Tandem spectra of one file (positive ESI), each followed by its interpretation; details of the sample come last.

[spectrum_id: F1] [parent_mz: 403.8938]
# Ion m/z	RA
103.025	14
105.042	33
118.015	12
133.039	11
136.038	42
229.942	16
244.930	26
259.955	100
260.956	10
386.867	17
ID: Reads as inorganic or metal-containing ion. Confidence 0.80. RT 0.3 min.

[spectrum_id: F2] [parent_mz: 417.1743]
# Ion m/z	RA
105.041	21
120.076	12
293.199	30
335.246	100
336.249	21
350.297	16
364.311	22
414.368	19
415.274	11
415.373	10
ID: No confident formula. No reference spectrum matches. RT 4.6 min.

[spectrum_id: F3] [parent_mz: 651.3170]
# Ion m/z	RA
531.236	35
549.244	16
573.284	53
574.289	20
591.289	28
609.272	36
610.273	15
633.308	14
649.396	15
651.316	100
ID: Tentative composition C38H43N4O6+. This scan alone may not settle the call. RT 5.5 min.

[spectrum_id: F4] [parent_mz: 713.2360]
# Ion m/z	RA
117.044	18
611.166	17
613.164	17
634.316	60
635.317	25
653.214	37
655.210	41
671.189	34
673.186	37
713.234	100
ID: Precursor loses C3H6 to 671.189, C2H4O2 to 653.214. No confident formula. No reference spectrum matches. RT 6.9 min.

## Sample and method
Source: Moorena bouillonii
Mass spectrometer: impact HD
Material: cyanobacterial biomass
Latitude and longitude as deposited: 13.27 N, 144.66 E
Setting: Guam
Extract: dichloromethane-methanol (2:1)
Shrimp association: shrimp
Data set: Moorena bouillonii extracts
MassIVE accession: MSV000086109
